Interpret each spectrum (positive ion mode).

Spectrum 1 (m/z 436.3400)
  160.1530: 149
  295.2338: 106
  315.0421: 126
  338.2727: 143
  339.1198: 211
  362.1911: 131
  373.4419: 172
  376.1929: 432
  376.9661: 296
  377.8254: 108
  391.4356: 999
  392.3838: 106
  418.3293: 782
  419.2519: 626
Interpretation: Ion formula probably C26H46NO4+. Much of the strong signal is not assigned to this ion. Observed at 2.1 min.

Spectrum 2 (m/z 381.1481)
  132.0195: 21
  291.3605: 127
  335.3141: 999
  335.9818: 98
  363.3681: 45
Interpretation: Ion formula C14H25N2O10+; adduct and structure open. This scan alone may not settle the call. Much of the strong signal is not assigned to this ion. Observed at 2.6 min.

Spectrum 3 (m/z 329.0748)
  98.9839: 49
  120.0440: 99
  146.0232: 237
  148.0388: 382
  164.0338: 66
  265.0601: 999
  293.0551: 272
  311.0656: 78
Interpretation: [M+H]+ of C16H12N2O6, probably 2-[[2-(2-carboxyanilino)-2-oxoacetyl]amino]benzoic acid, O=C(Nc1ccccc1C(=O)O)C(=O)Nc1ccccc1C(=O)O. Observed at 2.7 min.
Peak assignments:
- 120.0440 = C7H6NO+
- 148.0388 = C8H6NO2+ (C8H7NO4 lost)
- 164.0338 = C8H6NO3+ (piece *C(=O)Nc1ccccc1C(=O)O)
- 265.0601 = C15H9N2O3+ (CH2O2 + H2O lost)
- 293.0551 = C16H9N2O4+ (2 H2O lost)
- 311.0656 = C16H11N2O5+ (H2O lost)
Possible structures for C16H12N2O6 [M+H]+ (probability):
- 0.72 2-[[2-(2-carboxyanilino)-2-oxoacetyl]amino]benzoic acid, O=C(Nc1ccccc1C(=O)O)C(=O)Nc1ccccc1C(=O)O
- 0.28 other

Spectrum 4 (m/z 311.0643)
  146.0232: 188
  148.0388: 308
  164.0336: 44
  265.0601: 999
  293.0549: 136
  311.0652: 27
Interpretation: Ion formula probably C16H11N2O5+. Observed at 2.7 min.
Peak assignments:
- 148.0388 = C8H6NO2+ (C8H5NO3 lost)
- 164.0336 = C8H6NO3+ (C8H5NO2 lost)
- 265.0601 = C15H9N2O3+ (CH2O2 lost)
- 293.0549 = C16H9N2O4+ (H2O lost)
- 311.0652 = C16H11N2O5+ (precursor)
Possible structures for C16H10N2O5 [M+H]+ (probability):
- 0.12 O=c1oc2ccccc2nc1C=C(O)c1ccc([N+](=O)[O-])cc1
- 0.03 1-(1,3-benzodioxol-5-yl)-4-oxocinnoline-3-carboxylic acid, O=C(O)c1nn(-c2ccc3c(c2)OCO3)c2ccccc2c1=O
- 0.03 4-hydroxy-3-(3-nitroanilino)naphthalene-1,2-dione, O=C1C(=O)c2ccccc2C(O)=C1Nc1cccc([N+](=O)[O-])c1
- 0.82 other

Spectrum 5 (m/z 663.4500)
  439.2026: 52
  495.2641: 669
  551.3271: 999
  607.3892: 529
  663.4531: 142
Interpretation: [M+H]+ of C42H63O4P, probably Tris(2,4-di-tert-butylphenyl)phosphate, CC(C)(C)c1ccc(OP(=O)(Oc2ccc(C(C)(C)C)cc2C(C)(C)C)Oc2ccc(C(C)(C)C)cc2C(C)(C)C)c(C(C)(C)C)c1. Likely class: Organic phosphoric acids and derivatives. Observed at 3.6 min.
Peak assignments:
- 439.2026 = C26H32O4P+
- 495.2641 = C30H40O4P+ (C12H24 lost)
- 551.3271 = C34H48O4P+ (C8H16 lost)
- 607.3892 = C38H56O4P+ (C4H8 lost)
- 663.4531 = C42H64O4P+ (precursor)
Possible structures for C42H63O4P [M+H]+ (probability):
- 0.80 Tris(2,4-di-tert-butylphenyl)phosphate, CC(C)(C)c1ccc(OP(=O)(Oc2ccc(C(C)(C)C)cc2C(C)(C)C)Oc2ccc(C(C)(C)C)cc2C(C)(C)C)c(C(C)(C)C)c1
- 0.04 tris(3,5-ditert-butylphenyl) phosphate, CC(C)(C)c1cc(OP(=O)(Oc2cc(C(C)(C)C)cc(C(C)(C)C)c2)Oc2cc(C(C)(C)C)cc(C(C)(C)C)c2)cc(C(C)(C)C)c1
- 0.16 other

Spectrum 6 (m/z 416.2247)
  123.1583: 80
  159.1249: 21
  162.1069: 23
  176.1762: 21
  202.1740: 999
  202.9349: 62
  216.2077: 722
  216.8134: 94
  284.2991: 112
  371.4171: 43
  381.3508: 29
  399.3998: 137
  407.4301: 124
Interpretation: Ion formula probably C20H34NO8+. This scan alone may not settle the call. Much of the strong signal is not assigned to this ion. Observed at 4.0 min.

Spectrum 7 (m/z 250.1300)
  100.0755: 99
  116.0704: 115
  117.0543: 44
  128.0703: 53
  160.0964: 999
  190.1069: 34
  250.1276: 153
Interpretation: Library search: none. No formula scored well. Low-mass fragments fit 160.0964 C7H14NO3+, 128.0703 C6H10NO2+, 116.0704 C5H10NO2+, 100.0755 C5H10NO+. Observed at 4.8 min.

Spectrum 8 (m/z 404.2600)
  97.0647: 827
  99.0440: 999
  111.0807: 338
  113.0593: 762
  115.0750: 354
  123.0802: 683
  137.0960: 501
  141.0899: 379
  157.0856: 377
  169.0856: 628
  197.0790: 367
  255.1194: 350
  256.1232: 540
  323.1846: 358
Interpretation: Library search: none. Candidate ion formulas, none certain: C18H39NNaO7+ 0.09. Low-mass fragments fit 157.0856 C8H13O3+, 137.0960 C9H13O+, 123.0802 C8H11O+, 115.0750 C6H11O2+, 113.0593 C6H9O2+, 111.0807 C7H11O+, 99.0440 C5H7O2+, 97.0647 C6H9O+. Observed at 4.9 min.

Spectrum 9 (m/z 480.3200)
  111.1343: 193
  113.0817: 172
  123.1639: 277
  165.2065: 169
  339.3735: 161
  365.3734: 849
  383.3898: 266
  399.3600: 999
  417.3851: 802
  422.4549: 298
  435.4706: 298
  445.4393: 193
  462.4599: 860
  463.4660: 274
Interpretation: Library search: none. No formula scored well. Low-mass fragments fit 113.0817 C4H9N4+. Observed at 5.2 min.

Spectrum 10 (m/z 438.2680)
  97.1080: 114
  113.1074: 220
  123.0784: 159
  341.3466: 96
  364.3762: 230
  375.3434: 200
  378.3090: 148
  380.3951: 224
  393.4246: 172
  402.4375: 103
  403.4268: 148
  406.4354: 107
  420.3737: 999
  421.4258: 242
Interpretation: Ion formula probably C20H40NO9+. This scan alone may not settle the call. Much of the strong signal is not assigned to this ion. Observed at 5.3 min.

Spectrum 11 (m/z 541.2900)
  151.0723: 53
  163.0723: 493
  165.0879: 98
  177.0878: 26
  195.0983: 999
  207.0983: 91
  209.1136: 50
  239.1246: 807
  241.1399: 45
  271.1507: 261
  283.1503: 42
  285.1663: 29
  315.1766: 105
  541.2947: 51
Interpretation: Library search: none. Candidate ion formulas, none certain: C33H42NaO5+ 0.10. Observed at 5.5 min.

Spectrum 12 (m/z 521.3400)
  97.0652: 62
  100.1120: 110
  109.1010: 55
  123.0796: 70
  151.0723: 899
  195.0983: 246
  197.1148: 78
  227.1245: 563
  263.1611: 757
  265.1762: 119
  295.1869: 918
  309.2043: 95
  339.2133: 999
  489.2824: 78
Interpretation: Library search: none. No formula scored well. Low-mass fragments fit 109.1010 C8H13+, 100.1120 C6H14N+, 97.0652 C6H9O+. Observed at 5.5 min.

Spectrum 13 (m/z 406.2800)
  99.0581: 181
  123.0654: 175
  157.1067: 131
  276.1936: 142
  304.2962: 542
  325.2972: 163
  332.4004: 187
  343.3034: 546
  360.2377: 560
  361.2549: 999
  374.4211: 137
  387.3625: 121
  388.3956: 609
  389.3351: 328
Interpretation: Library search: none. No formula scored well. Losses from the precursor: C2H6O to 360.2377. Observed at 5.8 min.

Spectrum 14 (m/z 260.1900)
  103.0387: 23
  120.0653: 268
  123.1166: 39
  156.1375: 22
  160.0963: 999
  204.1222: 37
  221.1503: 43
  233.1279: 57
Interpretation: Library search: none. No formula scored well. Observed at 5.8 min.

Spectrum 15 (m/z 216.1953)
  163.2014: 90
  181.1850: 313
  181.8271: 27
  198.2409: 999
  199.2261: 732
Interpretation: Ion formula probably C12H26NO2+. Much of the strong signal is not assigned to this ion. Observed at 5.8 min.

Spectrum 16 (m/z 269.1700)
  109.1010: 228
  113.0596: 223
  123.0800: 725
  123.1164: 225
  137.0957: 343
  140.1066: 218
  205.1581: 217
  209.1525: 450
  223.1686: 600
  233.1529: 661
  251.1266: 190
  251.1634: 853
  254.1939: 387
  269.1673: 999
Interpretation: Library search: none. No formula scored well. Observed at 6.0 min.

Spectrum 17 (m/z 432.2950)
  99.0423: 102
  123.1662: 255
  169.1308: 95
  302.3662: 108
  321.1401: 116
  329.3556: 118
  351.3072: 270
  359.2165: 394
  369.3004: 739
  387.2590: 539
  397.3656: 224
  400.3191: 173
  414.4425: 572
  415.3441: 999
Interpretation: Ion formula C23H38N5O3+; adduct and structure open. Another ion of the same compound would help confirm this. Much of the strong signal is not assigned to this ion. Observed at 6.3 min.

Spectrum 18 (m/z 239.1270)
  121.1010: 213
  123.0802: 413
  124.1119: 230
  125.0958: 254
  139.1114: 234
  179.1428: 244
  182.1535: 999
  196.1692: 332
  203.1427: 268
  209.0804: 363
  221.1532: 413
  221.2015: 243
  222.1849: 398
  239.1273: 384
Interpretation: Ion formula probably C13H19O4+. Observed at 6.5 min.

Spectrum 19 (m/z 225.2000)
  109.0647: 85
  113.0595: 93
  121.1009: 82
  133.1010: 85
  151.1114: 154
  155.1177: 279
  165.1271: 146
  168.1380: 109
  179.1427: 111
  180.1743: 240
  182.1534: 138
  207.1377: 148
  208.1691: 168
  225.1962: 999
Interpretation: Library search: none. No formula scored well. Observed at 6.8 min.

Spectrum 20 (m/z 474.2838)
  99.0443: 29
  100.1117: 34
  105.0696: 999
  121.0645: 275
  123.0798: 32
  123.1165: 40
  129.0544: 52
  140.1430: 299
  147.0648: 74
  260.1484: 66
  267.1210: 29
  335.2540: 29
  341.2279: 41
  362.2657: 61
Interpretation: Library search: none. Candidate ion formulas, none certain: C27H40NO6+ 0.70. If C27H40NO6+: assigned ions: 260.1484 C12H22NO5+, 147.0648 C6H11O4+, 140.1430 C9H18N+, 129.0544 C6H9O3+, 123.1165 C9H15+, 121.0645 C8H9O+, 105.0696 C8H9+. Observed at 7.3 min.

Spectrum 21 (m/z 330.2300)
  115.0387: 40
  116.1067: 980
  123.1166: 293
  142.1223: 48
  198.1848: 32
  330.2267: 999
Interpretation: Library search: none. No formula scored well. Low-mass fragments fit 123.1166 C9H15+, 116.1067 C6H14NO+. Observed at 7.6 min.

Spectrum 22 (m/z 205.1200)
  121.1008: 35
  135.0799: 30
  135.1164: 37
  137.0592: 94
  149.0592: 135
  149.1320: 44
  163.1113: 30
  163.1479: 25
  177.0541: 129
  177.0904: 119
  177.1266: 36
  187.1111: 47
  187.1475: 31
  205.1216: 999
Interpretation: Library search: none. No formula scored well. Losses from the precursor: CO to 177.1266. Low-mass fragments fit 163.1113 C11H15O+, 149.1320 C11H17+, 135.1164 C10H15+, 121.1008 C9H13+. Observed at 7.7 min.

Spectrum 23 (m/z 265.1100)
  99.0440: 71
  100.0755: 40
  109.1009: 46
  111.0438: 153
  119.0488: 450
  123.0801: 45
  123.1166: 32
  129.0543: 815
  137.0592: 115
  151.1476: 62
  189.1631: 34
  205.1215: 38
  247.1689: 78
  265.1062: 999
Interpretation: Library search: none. Candidate ion formulas, none certain: C11H21O5S+ 0.20. Low-mass fragments fit 129.0543 C6H9O3+, 123.0801 C8H11O+, 109.1009 C8H13+, 99.0440 C5H7O2+. Observed at 7.8 min.

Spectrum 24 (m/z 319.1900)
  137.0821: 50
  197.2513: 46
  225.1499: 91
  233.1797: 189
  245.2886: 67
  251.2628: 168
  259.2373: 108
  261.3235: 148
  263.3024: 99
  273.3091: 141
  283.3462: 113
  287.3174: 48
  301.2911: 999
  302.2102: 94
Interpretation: Ion formula C19H27O4+; adduct and structure open. This scan alone may not settle the call. Much of the strong signal is not assigned to this ion. Observed at 8.7 min.

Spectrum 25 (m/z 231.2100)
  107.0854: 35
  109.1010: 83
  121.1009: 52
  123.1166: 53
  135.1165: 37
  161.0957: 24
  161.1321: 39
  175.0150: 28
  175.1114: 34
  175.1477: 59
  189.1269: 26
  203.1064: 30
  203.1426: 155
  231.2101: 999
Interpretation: Ion formula probably C17H27+. Observed at 9.1 min.
Peak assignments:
- 107.0854 = C8H11+ (C9H16 lost)
- 109.1010 = C8H13+ (C9H14 lost)
- 121.1009 = C9H13+ (C8H14 lost)
- 123.1166 = C9H15+ (C8H12 lost)
- 135.1165 = C10H15+ (C7H12 lost)
- 161.1321 = C12H17+ (C5H10 lost)
- 175.1477 = C13H19+ (C4H8 lost)
- 231.2101 = C17H27+ (precursor)

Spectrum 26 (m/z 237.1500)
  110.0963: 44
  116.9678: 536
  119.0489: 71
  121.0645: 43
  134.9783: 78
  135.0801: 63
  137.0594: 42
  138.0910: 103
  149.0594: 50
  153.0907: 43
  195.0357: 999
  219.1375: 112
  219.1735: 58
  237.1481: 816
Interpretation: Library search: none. No formula scored well. Low-mass fragments fit 135.0801 C9H11O+. Observed at 9.5 min.

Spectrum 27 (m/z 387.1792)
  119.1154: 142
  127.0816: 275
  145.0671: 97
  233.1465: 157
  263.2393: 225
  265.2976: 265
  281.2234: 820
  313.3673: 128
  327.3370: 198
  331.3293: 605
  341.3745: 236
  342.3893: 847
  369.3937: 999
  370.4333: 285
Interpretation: Ion formula probably C22H27O6+. This scan alone may not settle the call. Much of the strong signal is not assigned to this ion. Observed at 9.6 min.

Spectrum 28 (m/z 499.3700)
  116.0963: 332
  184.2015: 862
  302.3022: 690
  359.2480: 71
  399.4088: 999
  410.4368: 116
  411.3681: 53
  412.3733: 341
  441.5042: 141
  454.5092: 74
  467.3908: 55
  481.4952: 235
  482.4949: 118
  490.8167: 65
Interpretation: Ion formula C27H51N2O6+; adduct and structure open. This scan alone may not settle the call. Much of the strong signal is not assigned to this ion. Observed at 9.8 min.

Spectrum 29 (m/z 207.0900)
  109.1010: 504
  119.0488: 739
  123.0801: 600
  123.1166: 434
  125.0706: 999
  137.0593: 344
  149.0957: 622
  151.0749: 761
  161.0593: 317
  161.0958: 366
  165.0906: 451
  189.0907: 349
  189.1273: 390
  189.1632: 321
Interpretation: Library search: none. No formula scored well. Low-mass fragments fit 149.0957 C10H13O+. Observed at 10.3 min.

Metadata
Organism or sample type: Homo sapiens
Mass spectrometer: LTQ Orbitrap Velos
Time: 36 h
Method: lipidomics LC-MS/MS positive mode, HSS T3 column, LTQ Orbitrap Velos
Material: primary human airway epithelial cells
Treatment: icMERS-CoV infection
Study: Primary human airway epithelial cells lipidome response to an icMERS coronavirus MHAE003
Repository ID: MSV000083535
